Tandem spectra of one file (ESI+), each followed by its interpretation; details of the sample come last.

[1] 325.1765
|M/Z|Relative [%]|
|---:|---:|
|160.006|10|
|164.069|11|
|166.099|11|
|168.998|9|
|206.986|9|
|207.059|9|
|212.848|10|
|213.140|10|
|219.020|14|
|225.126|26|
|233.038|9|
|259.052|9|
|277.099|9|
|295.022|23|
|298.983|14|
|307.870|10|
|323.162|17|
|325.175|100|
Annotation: Tentative composition C16H25N2O5+. A better scan would help confirm this. Retention time: 2.0 min.

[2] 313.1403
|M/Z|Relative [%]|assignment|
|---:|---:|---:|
|164.111|10||
|192.103|19|C11H14NO2+|
|200.091|10|C9H14NO4+|
|208.099|64||
|210.112|11|C11H16NO3+|
|218.081|37|C12H12NO3+|
|232.096|15|C13H14NO3+|
|235.109|44||
|236.092|100|C12H14NO4+|
|250.110|10||
|251.111|10||
|253.118|81|C12H17N2O4+|
|260.092|41|C14H14NO4+|
|277.117|22|C14H17N2O4+|
|278.103|56|C14H16NO5+|
|279.105|24||
|296.119|16||
|311.162|13||
Annotation: Tentative composition C14H21N2O6+. A better scan would help confirm this. Estimated probability 0.78. Retention time: 2.1 min.

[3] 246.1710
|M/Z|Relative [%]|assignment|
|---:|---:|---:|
|85.029|24|C4H5O2+|
|86.035|5||
|129.070|2|C10H9+|
|131.070|3|C6H11O3+|
|141.063|2||
|156.081|5||
|164.069|3||
|168.974|2||
|170.068|4||
|187.096|19|C9H15O4+|
|188.117|4||
|189.114|3||
|193.103|3||
|204.965|3||
|222.946|3||
|227.117|4||
|230.087|2||
|246.171|100|C12H24NO4+ precursor|
Annotation: Tentative composition C12H24NO4+. Estimated probability 0.84. Retention time: 2.0 min.

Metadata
Sample origin: Homo sapiens
MS platform: maXis
Study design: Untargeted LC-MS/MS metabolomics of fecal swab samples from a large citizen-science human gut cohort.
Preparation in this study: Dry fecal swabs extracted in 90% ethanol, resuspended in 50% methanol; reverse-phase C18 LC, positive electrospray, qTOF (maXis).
Clinical group: unhealthy (not otherwise specified)
Material: feces
Extract: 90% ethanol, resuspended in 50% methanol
Dataset: AmericanGut3K dataset
